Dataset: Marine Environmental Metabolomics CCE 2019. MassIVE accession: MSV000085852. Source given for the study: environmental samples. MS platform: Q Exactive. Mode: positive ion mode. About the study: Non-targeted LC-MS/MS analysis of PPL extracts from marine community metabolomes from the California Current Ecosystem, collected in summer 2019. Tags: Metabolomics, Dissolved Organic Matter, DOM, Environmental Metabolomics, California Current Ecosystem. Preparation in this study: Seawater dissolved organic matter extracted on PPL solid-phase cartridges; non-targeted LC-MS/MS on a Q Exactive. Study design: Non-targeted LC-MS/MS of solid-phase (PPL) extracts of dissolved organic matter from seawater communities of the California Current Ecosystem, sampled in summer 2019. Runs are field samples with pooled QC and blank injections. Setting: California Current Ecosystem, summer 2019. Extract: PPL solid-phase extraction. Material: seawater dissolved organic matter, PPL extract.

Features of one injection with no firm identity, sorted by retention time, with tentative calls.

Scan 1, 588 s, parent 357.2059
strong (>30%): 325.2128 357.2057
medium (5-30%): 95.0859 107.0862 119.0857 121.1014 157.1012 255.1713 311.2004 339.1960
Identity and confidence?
Composition C22H29O4+; not identified further. Estimated probability 1.00.
Peaks:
  m/z 357.2057 C22H29O4+ (precursor)
  m/z 339.1960 C22H27O3+ (loss of H2O)
  m/z 157.1012 C12H13+
  m/z 121.1014 C9H13+
  m/z 119.0857 C9H11+
  m/z 107.0862 C8H11+
  m/z 95.0859 C7H11+

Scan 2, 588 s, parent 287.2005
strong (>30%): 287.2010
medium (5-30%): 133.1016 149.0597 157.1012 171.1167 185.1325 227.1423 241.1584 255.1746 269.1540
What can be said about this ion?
Composition C19H27O2+; not identified further. Estimated probability 0.92.
Peaks:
  m/z 287.2010 C19H27O2+ (precursor)
  m/z 255.1746 C18H23O+ (loss of CH4O)
  m/z 185.1325 C14H17+
  m/z 171.1167 C13H15+
  m/z 157.1012 C12H13+
  m/z 149.0597 C9H9O2+
  m/z 133.1016 C10H13+

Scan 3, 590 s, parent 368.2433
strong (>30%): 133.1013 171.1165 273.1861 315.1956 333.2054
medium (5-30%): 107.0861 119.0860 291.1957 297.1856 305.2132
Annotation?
Likely formula C20H30O5 ([M+NH4]+, ion C20H34NO5+). Estimated probability 0.96.
Peaks:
  m/z 315.1956 C20H27O3+ (loss of 2 H2O + NH3)
  m/z 297.1856 C20H25O2+ (loss of H9NO3)
  m/z 291.1957 C18H27O3+ (loss of C2H7NO2)
  m/z 273.1861 C18H25O2+ (loss of C2H9NO3)
  m/z 171.1165 C13H15+
  m/z 133.1013 C10H13+
  m/z 119.0860 C9H11+
  m/z 107.0861 C8H11+

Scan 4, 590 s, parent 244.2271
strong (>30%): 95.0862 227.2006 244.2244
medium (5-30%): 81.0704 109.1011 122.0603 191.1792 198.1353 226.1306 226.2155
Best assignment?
Likely formula C14H29NO2 ([M+H]+, ion C14H30NO2+). Likely class: Organonitrogen compounds. Estimated probability 0.83.
Possible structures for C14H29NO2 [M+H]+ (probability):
  N-lauroylethanolamine, CCCCCCCCCCCC(=O)NCCO, p=0.11
  something else, p=0.89
Peaks:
  m/z 227.2006 C14H27O2+ (loss of NH3)
  m/z 191.1792 C14H23+ (loss of 2 H2O + NH3)
  m/z 109.1011 C8H13+
  m/z 95.0862 C7H11+
  m/z 81.0704 C6H9+

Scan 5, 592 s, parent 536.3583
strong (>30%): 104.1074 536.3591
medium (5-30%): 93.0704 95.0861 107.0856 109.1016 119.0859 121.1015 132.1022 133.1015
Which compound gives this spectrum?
Composition C30H50NO7+; not identified further. A better scan would help confirm this. Estimated probability 0.92.
Peaks:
  m/z 536.3591 C30H50NO7+ (precursor)
  m/z 133.1015 C10H13+
  m/z 132.1022 C6H14NO2+
  m/z 121.1015 C9H13+
  m/z 119.0859 C9H11+
  m/z 109.1016 C8H13+
  m/z 107.0856 C8H11+
  m/z 104.1074 C5H14NO+
  m/z 95.0861 C7H11+
  m/z 93.0704 C7H9+

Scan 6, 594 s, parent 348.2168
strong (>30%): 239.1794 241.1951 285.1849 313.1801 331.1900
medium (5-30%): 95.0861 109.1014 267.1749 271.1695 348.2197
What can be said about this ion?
Likely formula C20H26O4 ([M+NH4]+, ion C20H30NO4+). Estimated probability 0.99.
Peaks:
  m/z 348.2197 C20H30NO4+ (precursor)
  m/z 313.1801 C20H25O3+ (loss of H2O + NH3)
  m/z 285.1849 C19H25O2+ (loss of CH5NO2)
  m/z 271.1695 C18H23O2+ (loss of C2H7NO2)
  m/z 267.1749 C19H23O+ (loss of CH7NO3)
  m/z 241.1951 C18H25+
  m/z 239.1794 C18H23+
  m/z 109.1014 C8H13+
  m/z 95.0861 C7H11+

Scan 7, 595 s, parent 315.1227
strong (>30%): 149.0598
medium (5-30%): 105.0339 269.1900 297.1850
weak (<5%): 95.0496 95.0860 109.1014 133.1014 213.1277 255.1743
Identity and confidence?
[M+H]+ of C18H18O5; probably Diethylene glycol dibenzoate, O=C(OCCOCCOC(=O)c1ccccc1)c1ccccc1 or a near isomer. Estimated probability 0.78.
Possible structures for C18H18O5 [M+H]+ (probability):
  Diethylene glycol dibenzoate, O=C(OCCOCCOC(=O)c1ccccc1)c1ccccc1, p=0.30
  something else, p=0.70
Peaks:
  m/z 149.0598 C9H9O2+
  m/z 105.0339 C7H5O+

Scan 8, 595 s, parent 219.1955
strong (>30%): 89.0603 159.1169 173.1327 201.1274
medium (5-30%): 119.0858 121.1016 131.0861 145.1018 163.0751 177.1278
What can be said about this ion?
Composition C12H27O3+; not identified further. A better scan would help confirm this.

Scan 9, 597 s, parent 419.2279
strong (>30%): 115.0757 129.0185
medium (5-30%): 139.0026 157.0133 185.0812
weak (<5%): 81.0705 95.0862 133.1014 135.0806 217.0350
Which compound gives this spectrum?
[M+H]+ of C20H34O9; a weak lead is CCCCOC(=O)COC(=O)CC(O)(CC(=O)OCCCC)C(=O)OCCCC or something close to it. Estimated probability 0.50.
Peaks:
  m/z 185.0812 C9H13O4+
  m/z 157.0133 C6H5O5+
  m/z 129.0185 C5H5O4+
  m/z 115.0757 C6H11O2+
  m/z 95.0862 C7H11+

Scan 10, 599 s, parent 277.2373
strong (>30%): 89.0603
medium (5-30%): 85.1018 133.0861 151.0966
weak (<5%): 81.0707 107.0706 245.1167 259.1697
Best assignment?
Tentatively 2-[2-(2-nonoxyethoxy)ethoxy]ethanol, CCCCCCCCCOCCOCCOCCO (C15H32O4, [M+H]+). Likely class: Organooxygen compounds. Estimated probability 0.58.
Possible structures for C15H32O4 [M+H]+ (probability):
  2-[2-(2-nonoxyethoxy)ethoxy]ethanol, CCCCCCCCCOCCOCCOCCO, p=0.58
  something else, p=0.42
Peaks:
  m/z 151.0966 C6H15O4+
  m/z 107.0706 C4H11O3+
  m/z 85.1018 C6H13+

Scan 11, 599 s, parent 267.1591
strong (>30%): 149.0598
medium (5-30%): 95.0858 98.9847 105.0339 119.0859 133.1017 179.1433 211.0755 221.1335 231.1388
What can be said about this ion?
Likely formula C15H22O4 ([M+H]+, ion C15H23O4+). Likely class: Benzene and substituted derivatives. Estimated probability 0.74.
Possible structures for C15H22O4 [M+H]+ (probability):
  2-(2-butoxyethoxy)ethyl benzoate, CCCCOCCOCCOC(=O)c1ccccc1, p=0.26
  something else, p=0.74
Peaks:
  m/z 231.1388 C15H19O2+ (loss of 2 H2O)
  m/z 179.1433 C12H19O+ (loss of C3H4O3)
  m/z 149.0598 C9H9O2+
  m/z 133.1017 C10H13+
  m/z 119.0859 C9H11+
  m/z 105.0339 C7H5O+
  m/z 95.0858 C7H11+

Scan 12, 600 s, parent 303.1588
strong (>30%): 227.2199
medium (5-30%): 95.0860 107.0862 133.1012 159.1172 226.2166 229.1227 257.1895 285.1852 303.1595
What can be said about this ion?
Tentative composition C18H23O4+. Much of the strong signal is not assigned to this ion.

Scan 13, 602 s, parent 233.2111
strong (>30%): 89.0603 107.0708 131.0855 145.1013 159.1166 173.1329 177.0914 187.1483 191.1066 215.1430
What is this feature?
Tentative composition C13H29O3+.

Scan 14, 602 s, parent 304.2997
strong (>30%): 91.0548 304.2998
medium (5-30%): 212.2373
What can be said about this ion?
Benzododecinium, CCCCCCCCCCCC[N+](C)(C)Cc1ccccc1 or a close isomer (C21H38N, [M]+). Likely class: Benzene and substituted derivatives. Estimated probability 0.97.
Possible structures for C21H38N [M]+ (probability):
  Benzododecinium, CCCCCCCCCCCC[N+](C)(C)Cc1ccccc1, p=0.97
  something else, p=0.03
Peaks:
  m/z 304.2998 C21H38N+ (precursor)
  m/z 212.2373 C14H30N+ (loss of C7H8)
  m/z 91.0548 C7H7+

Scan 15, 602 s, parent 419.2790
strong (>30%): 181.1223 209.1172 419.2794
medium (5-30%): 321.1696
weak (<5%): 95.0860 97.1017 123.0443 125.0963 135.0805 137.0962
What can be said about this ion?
[M+H]+ of C25H38O5; probably smenopyrone, CCc1oc(C(C)C(O)C(C)C2=C(C)C(=O)C(C)C(C(C)CC)O2)c(C)c(=O)c1C or a near isomer. Likely class: Prenol lipids. Estimated probability 0.78.
Possible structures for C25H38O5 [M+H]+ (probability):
  smenopyrone, CCc1oc(C(C)C(O)C(C)C2=C(C)C(=O)C(C)C(C(C)CC)O2)c(C)c(=O)c1C, p=0.40
  something else, p=0.60
Peaks:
  m/z 419.2794 C25H39O5+ (precursor)
  m/z 209.1172 C12H17O3+
  m/z 181.1223 C11H17O2+
  m/z 137.0962 C9H13O+
  m/z 135.0805 C9H11O+
  m/z 125.0963 C8H13O+
  m/z 123.0443 C7H7O2+
  m/z 97.1017 C7H13+
  m/z 95.0860 C7H11+

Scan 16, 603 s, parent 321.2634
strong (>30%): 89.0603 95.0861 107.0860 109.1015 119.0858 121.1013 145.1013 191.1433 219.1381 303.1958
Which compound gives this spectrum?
Likely formula C17H36O5 ([M+H]+, ion C17H37O5+). Likely class: Organooxygen compounds. A better scan would help confirm this. Estimated probability 0.93.
Possible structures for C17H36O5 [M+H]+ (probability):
  2-[2-[2-(2-nonoxyethoxy)ethoxy]ethoxy]ethanol, CCCCCCCCCOCCOCCOCCOCCO, p=0.24
  something else, p=0.76
Peaks:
  m/z 121.1013 C9H13+
  m/z 119.0858 C9H11+
  m/z 109.1015 C8H13+
  m/z 107.0860 C8H11+
  m/z 95.0861 C7H11+

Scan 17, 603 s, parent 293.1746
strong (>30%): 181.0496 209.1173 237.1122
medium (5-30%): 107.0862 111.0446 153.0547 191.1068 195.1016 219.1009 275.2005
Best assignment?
Likely formula C17H24O4 ([M+H]+, ion C17H25O4+). Estimated probability 0.81.
Peaks:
  m/z 237.1122 C13H17O4+ (loss of C4H8)
  m/z 209.1173 C12H17O3+ (loss of C5H8O)
  m/z 195.1016 C11H15O3+ (loss of C6H10O)
  m/z 191.1068 C12H15O2+
  m/z 181.0496 C9H9O4+
  m/z 153.0547 C8H9O3+
  m/z 111.0446 C6H7O2+
  m/z 107.0862 C8H11+

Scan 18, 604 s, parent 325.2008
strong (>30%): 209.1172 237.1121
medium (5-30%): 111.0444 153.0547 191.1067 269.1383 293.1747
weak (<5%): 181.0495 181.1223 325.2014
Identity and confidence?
Likely formula C18H28O5 ([M+H]+, ion C18H29O5+). Estimated probability 0.84.
Peaks:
  m/z 325.2014 C18H29O5+ (precursor)
  m/z 269.1383 C14H21O5+ (loss of C4H8)
  m/z 237.1121 C13H17O4+ (loss of C5H12O)
  m/z 209.1172 C12H17O3+
  m/z 191.1067 C12H15O2+
  m/z 181.0495 C9H9O4+
  m/z 153.0547 C8H9O3+
  m/z 111.0444 C6H7O2+

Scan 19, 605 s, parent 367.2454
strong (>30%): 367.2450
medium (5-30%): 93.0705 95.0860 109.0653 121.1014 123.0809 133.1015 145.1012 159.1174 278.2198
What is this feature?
Likely formula C19H36O5 ([M+Na]+, ion C19H36NaO5+). This ion alone may not settle the call. Estimated probability 0.76.
Peaks:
  m/z 367.2450 C19H36NaO5+ (precursor)
  m/z 159.1174 C12H15+
  m/z 133.1015 C10H13+
  m/z 123.0809 C8H11O+
  m/z 121.1014 C9H13+
  m/z 109.0653 C7H9O+
  m/z 95.0860 C7H11+
  m/z 93.0705 C7H9+

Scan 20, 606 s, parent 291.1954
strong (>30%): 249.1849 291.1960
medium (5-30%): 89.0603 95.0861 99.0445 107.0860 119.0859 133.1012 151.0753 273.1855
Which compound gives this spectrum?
Likely formula C18H26O3 ([M+H]+, ion C18H27O3+). Estimated probability 0.81.
Peaks:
  m/z 291.1960 C18H27O3+ (precursor)
  m/z 273.1855 C18H25O2+ (loss of H2O)
  m/z 249.1849 C16H25O2+ (loss of C2H2O)
  m/z 151.0753 C9H11O2+
  m/z 133.1012 C10H13+
  m/z 119.0859 C9H11+
  m/z 107.0860 C8H11+
  m/z 99.0445 C5H7O2+
  m/z 95.0861 C7H11+

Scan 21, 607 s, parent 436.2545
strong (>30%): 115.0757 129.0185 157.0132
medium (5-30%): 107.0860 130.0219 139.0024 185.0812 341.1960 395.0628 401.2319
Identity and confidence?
Tentative composition C20H38NO9+. This ion alone may not settle the call. Estimated probability 0.55.
Peaks:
  m/z 341.1960 C18H29O6+ (loss of C2H9NO3)
  m/z 185.0812 C9H13O4+
  m/z 157.0132 C6H5O5+
  m/z 129.0185 C5H5O4+
  m/z 115.0757 C6H11O2+
  m/z 107.0860 C8H11+

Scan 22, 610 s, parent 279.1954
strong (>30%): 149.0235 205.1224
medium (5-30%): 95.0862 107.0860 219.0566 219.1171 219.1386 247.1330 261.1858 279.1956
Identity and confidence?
Composition C17H27O3+; not identified further. Estimated probability 1.00.
Peaks:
  m/z 279.1956 C17H27O3+ (precursor)
  m/z 261.1858 C17H25O2+ (loss of H2O)
  m/z 219.1386 C14H19O2+ (loss of C3H8O)
  m/z 205.1224 C13H17O2+ (loss of C4H10O)
  m/z 107.0860 C8H11+
  m/z 95.0862 C7H11+

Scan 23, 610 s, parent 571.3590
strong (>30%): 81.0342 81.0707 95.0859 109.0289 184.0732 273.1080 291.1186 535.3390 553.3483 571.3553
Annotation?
Tentative composition C30H53NO7P+. The selected precursor is its M+1 isotope peak. Estimated probability 0.79.

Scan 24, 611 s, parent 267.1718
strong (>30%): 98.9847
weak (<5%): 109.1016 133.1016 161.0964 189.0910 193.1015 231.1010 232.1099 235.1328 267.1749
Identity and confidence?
Tentatively Tributyl phosphate, CCCCOP(=O)(OCCCC)OCCCC (C12H27O4P, [M+H]+). Likely class: Organic phosphoric acids and derivatives. Estimated probability 0.56.
Possible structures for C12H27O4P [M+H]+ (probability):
  Tributyl phosphate, CCCCOP(=O)(OCCCC)OCCCC, p=0.56
  Triisobutyl phosphate, CC(C)COP(=O)(OCC(C)C)OCC(C)C, p=0.05
  something else, p=0.39
Peaks:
  m/z 267.1749 C12H28O4P+ (precursor)
  m/z 98.9847 H4O4P+

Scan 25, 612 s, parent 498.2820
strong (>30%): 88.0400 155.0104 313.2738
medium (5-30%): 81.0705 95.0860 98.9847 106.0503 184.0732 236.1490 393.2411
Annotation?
Tentatively the lipid LPS 16:0 (C22H44NO9P, [M+H]+). Estimated probability 0.53.
Peaks:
  m/z 393.2411 C19H38O6P+
  m/z 313.2738 C19H37O3+
  m/z 184.0732 C5H15NO4P+
  m/z 155.0104 C3H8O5P+
  m/z 106.0503 C3H8NO3+
  m/z 98.9847 H4O4P+
  m/z 95.0860 C7H11+
  m/z 88.0400 C3H6NO2+
  m/z 81.0705 C6H9+

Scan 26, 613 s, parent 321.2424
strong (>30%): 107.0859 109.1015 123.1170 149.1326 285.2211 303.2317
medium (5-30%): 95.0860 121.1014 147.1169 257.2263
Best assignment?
Likely formula C20H32O3 ([M+H]+, ion C20H33O3+). Likely class: Prenol lipids. Estimated probability 0.84.
Peaks:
  m/z 257.2263 C19H29+ (loss of CH2O2 + H2O)
  m/z 149.1326 C11H17+
  m/z 147.1169 C11H15+
  m/z 123.1170 C9H15+
  m/z 121.1014 C9H13+
  m/z 109.1015 C8H13+
  m/z 107.0859 C8H11+
  m/z 95.0860 C7H11+

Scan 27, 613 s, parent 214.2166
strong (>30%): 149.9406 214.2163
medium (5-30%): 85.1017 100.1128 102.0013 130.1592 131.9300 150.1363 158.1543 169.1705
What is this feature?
Tentative composition C13H28NO+.

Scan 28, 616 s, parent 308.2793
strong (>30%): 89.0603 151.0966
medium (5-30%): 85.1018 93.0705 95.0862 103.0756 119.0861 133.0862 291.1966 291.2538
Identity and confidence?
[M+NH4]+ of C16H34O4; a weak lead is 2-[2-(2-decoxyethoxy)ethoxy]ethanol, CCCCCCCCCCOCCOCCOCCO or something close to it. Likely class: Organooxygen compounds. Estimated probability 0.52.
Possible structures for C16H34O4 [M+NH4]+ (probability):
  2-[2-(2-decoxyethoxy)ethoxy]ethanol, CCCCCCCCCCOCCOCCOCCO, p=0.52
  2-[2-[2-(8-methylnonoxy)ethoxy]ethoxy]ethanol, CC(C)CCCCCCCOCCOCCOCCO, p=0.11
  something else, p=0.37
Peaks:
  m/z 291.2538 C16H35O4+ (loss of NH3)
  m/z 151.0966 C6H15O4+
  m/z 119.0861 C9H11+
  m/z 103.0756 C5H11O2+
  m/z 95.0862 C7H11+
  m/z 93.0705 C7H9+
  m/z 85.1018 C6H13+

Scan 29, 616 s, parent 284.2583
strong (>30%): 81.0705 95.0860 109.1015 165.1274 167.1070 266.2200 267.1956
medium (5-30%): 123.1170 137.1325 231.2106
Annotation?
Composition C17H34NO2+; not identified further. Estimated probability 0.99.
Peaks:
  m/z 231.2106 C17H27+ (loss of 2 H2O + NH3)
  m/z 137.1325 C10H17+
  m/z 123.1170 C9H15+
  m/z 109.1015 C8H13+
  m/z 95.0860 C7H11+
  m/z 81.0705 C6H9+

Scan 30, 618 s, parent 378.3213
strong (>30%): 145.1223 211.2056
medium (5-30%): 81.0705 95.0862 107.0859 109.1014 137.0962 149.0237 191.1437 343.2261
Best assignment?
Likely formula C20H40O5 ([M+NH4]+, ion C20H44NO5+). Estimated probability 0.85.
Peaks:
  m/z 191.1437 C13H19O+
  m/z 145.1223 C8H17O2+
  m/z 137.0962 C9H13O+
  m/z 109.1014 C8H13+
  m/z 107.0859 C8H11+
  m/z 95.0862 C7H11+
  m/z 81.0705 C6H9+

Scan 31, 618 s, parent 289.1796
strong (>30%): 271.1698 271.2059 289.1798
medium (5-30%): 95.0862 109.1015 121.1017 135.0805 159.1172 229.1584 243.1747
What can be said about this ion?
Composition C18H25O3+; not identified further. Estimated probability 0.98.
Peaks:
  m/z 289.1798 C18H25O3+ (precursor)
  m/z 271.1698 C18H23O2+ (loss of H2O)
  m/z 243.1747 C17H23O+ (loss of CH2O2)
  m/z 159.1172 C12H15+
  m/z 135.0805 C9H11O+
  m/z 121.1017 C9H13+
  m/z 109.1015 C8H13+
  m/z 95.0862 C7H11+

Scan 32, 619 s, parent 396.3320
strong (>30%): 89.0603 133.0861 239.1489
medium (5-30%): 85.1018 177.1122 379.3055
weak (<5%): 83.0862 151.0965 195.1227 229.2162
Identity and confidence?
[M+NH4]+ of C20H42O6; a weak lead is 2-[2-[2-[2-(2-decoxyethoxy)ethoxy]ethoxy]ethoxy]ethanol, CCCCCCCCCCOCCOCCOCCOCCOCCO or something close to it. Likely class: Organooxygen compounds. Estimated probability 0.51.
Possible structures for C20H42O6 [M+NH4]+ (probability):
  2-[2-[2-[2-(2-decoxyethoxy)ethoxy]ethoxy]ethoxy]ethanol, CCCCCCCCCCOCCOCCOCCOCCOCCO, p=0.51
  CCCCC(C)CCCCOCCOCCOCCOCCOCCO, p=0.06
  CCCCCCC(C)CCOCCOCCOCCOCCOCCO, p=0.05
  CC(C)CCCCCCCOCCOCCOCCOCCOCCO, p=0.04
  CCCCCC(C)CCCOCCOCCOCCOCCOCCO, p=0.04
  something else, p=0.30
Peaks:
  m/z 379.3055 C20H43O6+ (loss of NH3)
  m/z 239.1489 C10H23O6+
  m/z 177.1122 C8H17O4+
  m/z 133.0861 C6H13O3+
  m/z 89.0603 C4H9O2+
  m/z 85.1018 C6H13+

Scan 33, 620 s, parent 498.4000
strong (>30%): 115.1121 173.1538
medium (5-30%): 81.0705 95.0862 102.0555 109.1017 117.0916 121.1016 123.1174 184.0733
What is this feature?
Likely formula C25H52O8 ([M+NH4]+, ion C25H56NO8+). Likely class: Organooxygen compounds. Estimated probability 0.88.
Possible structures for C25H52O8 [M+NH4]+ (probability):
  CCCCOCC(C)OCC(C)OCC(C)OCC(C)OCC(C)OCC(C)OCC(C)O, p=0.29
  CC(C)COC(C)COC(C)COC(C)COC(C)COC(C)COC(C)COC(C)CO, p=0.05
  CCCCOC(C)COC(C)COC(C)COC(C)COC(C)COC(C)COC(C)CO, p=0.04
  something else, p=0.62
Peaks:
  m/z 184.0733 C9H12O4+•
  m/z 173.1538 C10H21O2+
  m/z 123.1174 C9H15+
  m/z 121.1016 C9H13+
  m/z 117.0916 C6H13O2+
  m/z 115.1121 C7H15O+
  m/z 109.1017 C8H13+
  m/z 95.0862 C7H11+
  m/z 81.0705 C6H9+

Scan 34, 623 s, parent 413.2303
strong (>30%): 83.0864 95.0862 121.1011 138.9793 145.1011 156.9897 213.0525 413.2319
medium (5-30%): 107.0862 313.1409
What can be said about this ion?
Tentative composition C18H38O8P+. Estimated probability 0.53.
Peaks:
  m/z 413.2319 C18H38O8P+ (precursor)
  m/z 213.0525 C6H14O6P+
  m/z 156.9897 C2H6O6P+
  m/z 138.9793 C2H4O5P+
  m/z 121.1011 C9H13+
  m/z 107.0862 C8H11+
  m/z 95.0862 C7H11+
  m/z 83.0864 C6H11+
